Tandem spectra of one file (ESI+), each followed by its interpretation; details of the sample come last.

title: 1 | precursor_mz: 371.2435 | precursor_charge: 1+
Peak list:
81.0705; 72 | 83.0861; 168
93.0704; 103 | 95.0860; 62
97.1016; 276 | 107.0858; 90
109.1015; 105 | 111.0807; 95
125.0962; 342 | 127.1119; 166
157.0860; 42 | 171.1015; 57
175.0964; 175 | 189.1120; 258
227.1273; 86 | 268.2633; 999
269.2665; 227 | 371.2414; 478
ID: C20H35O6+; most likely C20H34O6 as [M+H]+. No structure assigned. (p = 0.80). Retention 5.1 min.
Peaks: 81.0705 C6H9+ | 83.0861 C6H11+ | 93.0704 C7H9+ | 95.0860 C7H11+ | 97.1016 C7H13+ | 107.0858 C8H11+ | 109.1015 C8H13+ | 111.0807 C7H11O+ | 125.0962 C8H13O+ | 127.1119 C8H15O+ | 157.0860 C8H13O3+ | 171.1015 C9H15O3+ | 175.0964 C8H15O4+ loss of C12H20O2 | 189.1120 C9H17O4+ loss of C11H18O2 | 227.1273 C12H19O4+ loss of C8H16O2 | 371.2414 C20H35O6+ (precursor)

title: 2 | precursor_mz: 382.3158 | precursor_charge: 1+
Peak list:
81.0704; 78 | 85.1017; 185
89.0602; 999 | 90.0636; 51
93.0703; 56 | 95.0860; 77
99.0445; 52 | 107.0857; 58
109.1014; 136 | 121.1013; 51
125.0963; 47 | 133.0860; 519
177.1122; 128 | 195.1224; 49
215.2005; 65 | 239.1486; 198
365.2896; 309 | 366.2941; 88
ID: [M+NH4]+ of C19H40O6; a weak lead is 3,6,9,12,15-Pentaoxatetracosan-1-ol, CCCCCCCCCOCCOCCOCCOCCOCCO or something close to it. Class: Organooxygen compounds. (p = 0.51). Retention 5.1 min.
Peaks: 81.0704 C6H9+ | 85.1017 C6H13+ | 89.0602 C4H9O2+ | 93.0703 C7H9+ | 95.0860 C7H11+ | 99.0445 C5H7O2+ | 107.0857 C8H11+ | 109.1014 C8H13+ | 121.1013 C9H13+ | 125.0963 C8H13O+ | 177.1122 C8H17O4+ | 195.1224 C8H19O5+ loss of C11H25NO | 239.1486 C10H23O6+ loss of C9H21N | 365.2896 C19H41O6+ loss of NH3
Possible structures for C19H40O6 [M+NH4]+ (probability): 3,6,9,12,15-Pentaoxatetracosan-1-ol, CCCCCCCCCOCCOCCOCCOCCOCCO 0.32 | not listed 0.68

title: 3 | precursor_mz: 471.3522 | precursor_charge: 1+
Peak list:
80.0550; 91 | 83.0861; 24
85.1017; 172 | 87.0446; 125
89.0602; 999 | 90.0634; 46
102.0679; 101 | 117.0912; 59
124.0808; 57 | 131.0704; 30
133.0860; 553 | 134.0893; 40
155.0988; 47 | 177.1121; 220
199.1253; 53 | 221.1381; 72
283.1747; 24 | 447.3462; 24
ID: Ion formula probably C23H51O9+. Another ion of the same compound would help confirm this. (p = 0.69). Retention 5.1 min.
Peaks: 85.1017 C6H13+ | 87.0446 C4H7O2+ | 89.0602 C4H9O2+ | 117.0912 C6H13O2+ | 177.1121 C8H17O4+ | 221.1381 C10H21O5+

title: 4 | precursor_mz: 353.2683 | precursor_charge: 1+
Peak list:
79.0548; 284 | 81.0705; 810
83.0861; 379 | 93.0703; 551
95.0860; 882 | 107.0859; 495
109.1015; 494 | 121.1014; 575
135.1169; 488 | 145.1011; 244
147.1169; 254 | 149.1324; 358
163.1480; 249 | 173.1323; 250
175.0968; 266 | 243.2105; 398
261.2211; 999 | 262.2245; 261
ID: Tentatively the lipid MG 18:3 (C21H36O4, [M+H]+). (p = 0.56). Retention 5.1 min.
Peaks: 79.0548 C6H7+ | 81.0705 C6H9+ | 83.0861 C6H11+ | 93.0703 C7H9+ | 95.0860 C7H11+ | 107.0859 C8H11+ | 109.1015 C8H13+ | 121.1014 C9H13+ | 135.1169 C10H15+ | 145.1011 C11H13+ | 147.1169 C11H15+ | 149.1324 C11H17+ | 163.1480 C12H19+ loss of C9H18O4 | 173.1323 C13H17+ loss of C8H20O4 | 175.0968 C8H15O4+ loss of C13H22 | 243.2105 C18H27+ loss of C3H10O4 | 261.2211 C18H29O+ loss of C3H8O3

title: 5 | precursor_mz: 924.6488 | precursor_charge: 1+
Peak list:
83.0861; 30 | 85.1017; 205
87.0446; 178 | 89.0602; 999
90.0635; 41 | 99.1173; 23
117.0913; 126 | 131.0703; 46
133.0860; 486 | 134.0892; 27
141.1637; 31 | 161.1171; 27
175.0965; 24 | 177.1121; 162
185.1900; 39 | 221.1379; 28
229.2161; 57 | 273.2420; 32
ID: [M+NH4]+ of C44H90O18; a weak lead is CCCCCCCCCCOCCOCCOCCOCCOCCOCCOCCOCCOCCOCCOCCOCCOCCOCCOCCOCCOCCO or something close to it. (p = 0.52). Retention 5.2 min.
Peaks: 85.1017 C6H13+ | 87.0446 C4H7O2+ | 89.0602 C4H9O2+ | 117.0913 C6H13O2+ | 131.0703 C6H11O3+ | 177.1121 C8H17O4+ | 229.2161 C14H29O2+
Possible structures for C44H90O18 [M+NH4]+ (probability): CCCCCCCCCCOCCOCCOCCOCCOCCOCCOCCOCCOCCOCCOCCOCCOCCOCCOCCOCCOCCO 0.41 | not listed 0.59

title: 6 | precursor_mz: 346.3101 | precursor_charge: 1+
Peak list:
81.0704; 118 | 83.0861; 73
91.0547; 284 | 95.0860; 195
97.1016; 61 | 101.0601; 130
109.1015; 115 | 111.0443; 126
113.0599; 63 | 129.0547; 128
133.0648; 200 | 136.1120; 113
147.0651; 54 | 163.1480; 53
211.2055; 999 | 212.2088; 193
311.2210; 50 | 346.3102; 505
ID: Ion formula probably C23H40NO+. (p = 0.89). Retention 5.1 min.
Peaks: 81.0704 C6H9+ | 83.0861 C6H11+ | 91.0547 C7H7+ | 95.0860 C7H11+ | 97.1016 C7H13+ | 109.1015 C8H13+ | 133.0648 C9H9O+ | 136.1120 C9H14N+ | 163.1480 C12H19+ loss of C11H21NO | 211.2055 C14H27O+ loss of C9H13N | 346.3102 C23H40NO+ (precursor)
Possible structures for C23H40NO [M]+ (probability): CCCCCCCCCCCC(=O)CC[N+](C)(C)Cc1ccccc1 (in silico) 0.13 | not listed 0.87

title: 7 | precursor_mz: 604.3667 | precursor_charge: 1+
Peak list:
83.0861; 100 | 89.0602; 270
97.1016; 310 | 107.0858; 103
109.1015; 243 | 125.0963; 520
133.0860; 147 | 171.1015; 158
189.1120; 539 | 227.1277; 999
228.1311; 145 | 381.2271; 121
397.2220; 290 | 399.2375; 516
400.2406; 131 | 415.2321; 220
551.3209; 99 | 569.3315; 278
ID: Ion formula probably C30H54NO11+. Retention 5.1 min.
Peaks: 83.0861 C6H11+ | 89.0602 C4H9O2+ | 97.1016 C7H13+ | 107.0858 C8H11+ | 109.1015 C8H13+ | 125.0963 C8H13O+ | 171.1015 C9H15O3+ | 189.1120 C9H17O4+ | 227.1277 C12H19O4+ | 381.2271 C21H33O6+ | 397.2220 C21H33O7+ | 399.2375 C21H35O7+ | 415.2321 C21H35O8+ loss of C9H19NO3 | 551.3209 C30H47O9+ loss of 2 H2O + NH3 | 569.3315 C30H49O10+ loss of H2O + NH3

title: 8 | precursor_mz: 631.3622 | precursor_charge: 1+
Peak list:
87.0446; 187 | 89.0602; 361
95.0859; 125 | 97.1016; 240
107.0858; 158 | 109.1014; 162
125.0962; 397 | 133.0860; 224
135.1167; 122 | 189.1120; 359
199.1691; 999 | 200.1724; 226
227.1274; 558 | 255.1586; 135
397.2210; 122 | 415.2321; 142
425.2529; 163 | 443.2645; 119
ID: Small ions: 135.1167 C10H15+, 125.0962 C8H13O+, 109.1014 C8H13+, 107.0858 C8H11+, 97.1016 C7H13+, 95.0859 C7H11+, 89.0602 C4H9O2+, 87.0446 C4H7O2+. Retention 5.1 min.

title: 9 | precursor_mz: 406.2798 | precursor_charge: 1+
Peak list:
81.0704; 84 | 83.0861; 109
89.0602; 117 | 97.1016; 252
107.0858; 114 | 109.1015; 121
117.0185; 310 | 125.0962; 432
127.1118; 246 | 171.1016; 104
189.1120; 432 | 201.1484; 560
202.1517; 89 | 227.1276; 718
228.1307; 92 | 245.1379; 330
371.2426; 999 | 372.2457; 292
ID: Ion formula probably C20H40NO7+. Retention 5.1 min.
Peaks: 81.0704 C6H9+ | 83.0861 C6H11+ | 89.0602 C4H9O2+ | 97.1016 C7H13+ | 107.0858 C8H11+ | 109.1015 C8H13+ | 117.0185 C4H5O4+ | 125.0962 C8H13O+ | 127.1118 C8H15O+ | 171.1016 C9H15O3+ | 189.1120 C9H17O4+ | 201.1484 C11H21O3+ | 245.1379 C12H21O5+ loss of C8H19NO2 | 371.2426 C20H35O6+ loss of H2O + NH3

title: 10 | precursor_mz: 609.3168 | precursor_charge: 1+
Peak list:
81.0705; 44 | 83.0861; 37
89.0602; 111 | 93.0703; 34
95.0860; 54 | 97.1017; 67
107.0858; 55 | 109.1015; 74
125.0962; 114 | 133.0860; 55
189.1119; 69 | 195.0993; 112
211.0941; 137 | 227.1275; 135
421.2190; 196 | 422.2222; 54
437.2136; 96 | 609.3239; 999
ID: Small ions: 125.0962 C8H13O+, 109.1015 C8H13+, 107.0858 C8H11+, 97.1017 C7H13+, 95.0860 C7H11+, 93.0703 C7H9+, 89.0602 C4H9O2+, 83.0861 C6H11+, 81.0705 C6H9+. Formula candidates: C30H51NaO9P+, score 0.30. Retention 5.1 min.

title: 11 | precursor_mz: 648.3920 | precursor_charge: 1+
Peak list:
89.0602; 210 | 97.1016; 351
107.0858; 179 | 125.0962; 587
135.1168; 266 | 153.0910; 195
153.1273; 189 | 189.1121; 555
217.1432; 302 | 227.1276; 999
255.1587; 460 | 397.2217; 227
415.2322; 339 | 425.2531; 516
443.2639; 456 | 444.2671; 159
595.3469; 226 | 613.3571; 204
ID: Ion formula probably C32H58NO12+. Retention 5.1 min.
Peaks: 89.0602 C4H9O2+ | 97.1016 C7H13+ | 107.0858 C8H11+ | 125.0962 C8H13O+ | 135.1168 C10H15+ | 153.0910 C9H13O2+ | 153.1273 C10H17O+ | 189.1121 C9H17O4+ | 217.1432 C11H21O4+ | 227.1276 C12H19O4+ | 255.1587 C14H23O4+ | 397.2217 C21H33O7+ | 415.2322 C21H35O8+ | 425.2531 C23H37O7+ | 443.2639 C23H39O8+ | 595.3469 C32H51O10+ loss of 2 H2O + NH3 | 613.3571 C32H53O11+ loss of H2O + NH3

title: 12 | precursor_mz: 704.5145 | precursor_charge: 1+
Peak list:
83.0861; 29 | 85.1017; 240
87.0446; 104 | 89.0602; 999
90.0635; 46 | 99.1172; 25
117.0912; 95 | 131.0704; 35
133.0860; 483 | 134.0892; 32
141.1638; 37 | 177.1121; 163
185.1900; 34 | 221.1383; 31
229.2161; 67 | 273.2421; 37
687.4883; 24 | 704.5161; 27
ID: [M+NH4]+ of C34H70O13; a weak lead is CCCCCCCCCCOCCOCCOCCOCCOCCOCCOCCOCCOCCOCCOCCOCCO or something close to it. Class: Organooxygen compounds. (p = 0.54). Retention 5.2 min.
Peaks: 85.1017 C6H13+ | 87.0446 C4H7O2+ | 89.0602 C4H9O2+ | 117.0912 C6H13O2+ | 177.1121 C8H17O4+ | 229.2161 C14H29O2+ | 704.5161 C34H74NO13+ (precursor)
Possible structures for C34H70O13 [M+NH4]+ (probability): CCCCCCCCCCOCCOCCOCCOCCOCCOCCOCCOCCOCCOCCOCCOCCO 0.54 | not listed 0.46

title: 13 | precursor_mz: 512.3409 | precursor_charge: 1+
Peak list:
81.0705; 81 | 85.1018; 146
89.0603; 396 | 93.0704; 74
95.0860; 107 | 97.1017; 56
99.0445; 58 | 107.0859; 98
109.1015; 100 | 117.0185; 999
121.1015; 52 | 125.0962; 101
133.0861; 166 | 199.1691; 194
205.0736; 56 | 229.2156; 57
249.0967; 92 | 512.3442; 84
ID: Ion formula probably C24H50NO10+. (p = 0.56). Retention 5.1 min.
Peaks: 81.0705 C6H9+ | 85.1018 C6H13+ | 89.0603 C4H9O2+ | 93.0704 C7H9+ | 95.0860 C7H11+ | 97.1017 C7H13+ | 99.0445 C5H7O2+ | 107.0859 C8H11+ | 109.1015 C8H13+ | 117.0185 C4H5O4+ | 121.1015 C9H13+ | 125.0962 C8H13O+ | 199.1691 C12H23O2+ | 229.2156 C14H29O2+ | 249.0967 C10H17O7+ | 512.3442 C24H50NO10+ (precursor)
Possible structures for C24H46O10 [M+NH4]+ (probability): CCCCCCCCCCOCCOCCOCCOCCOCCOCCOC(=O)C(=O)O (in silico) 0.15 | not listed 0.85

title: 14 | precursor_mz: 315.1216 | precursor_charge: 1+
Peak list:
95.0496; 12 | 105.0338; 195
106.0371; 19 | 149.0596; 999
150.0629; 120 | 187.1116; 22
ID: Likely Diethylene glycol dibenzoate, O=C(OCCOCCOC(=O)c1ccccc1)c1ccccc1 or a close isomer (C18H18O5, [M+H]+). (p = 0.89). Retention 5.1 min.
Peaks: 105.0338 C7H5O+ | 149.0596 C9H9O2+ loss of C9H10O3
Possible structures for C18H18O5 [M+H]+ (probability): Diethylene glycol dibenzoate, O=C(OCCOCCOC(=O)c1ccccc1)c1ccccc1 0.42 | not listed 0.58

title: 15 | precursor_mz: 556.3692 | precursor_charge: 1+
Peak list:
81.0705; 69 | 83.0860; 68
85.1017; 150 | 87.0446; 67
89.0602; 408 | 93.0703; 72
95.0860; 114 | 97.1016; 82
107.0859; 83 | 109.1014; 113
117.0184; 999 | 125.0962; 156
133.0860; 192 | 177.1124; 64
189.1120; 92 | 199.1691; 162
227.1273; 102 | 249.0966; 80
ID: Ion formula probably C26H54NO11+. This spectrum alone may not be enough to confirm it. (p = 0.62). Retention 5.1 min.
Peaks: 81.0705 C6H9+ | 83.0860 C6H11+ | 85.1017 C6H13+ | 87.0446 C4H7O2+ | 89.0602 C4H9O2+ | 93.0703 C7H9+ | 95.0860 C7H11+ | 97.1016 C7H13+ | 107.0859 C8H11+ | 109.1014 C8H13+ | 117.0184 C4H5O4+ | 125.0962 C8H13O+ | 177.1124 C8H17O4+ | 189.1120 C9H17O4+ | 199.1691 C12H23O2+ | 227.1273 C12H19O4+ | 249.0966 C10H17O7+
Possible structures for C26H50O11 [M+NH4]+ (probability): CCCCCCCCCC(=O)OCCOCCOCCOCCOCCOCCOCCOCC(=O)O 0.33 | not listed 0.67

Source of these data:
Listed for the study as a whole: Homo sapiens, environmental samples
MS platform: Orbitrap (Q-Exactive)
Study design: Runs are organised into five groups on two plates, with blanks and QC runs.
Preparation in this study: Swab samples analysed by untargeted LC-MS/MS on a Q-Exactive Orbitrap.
Sample metadata: material: swab
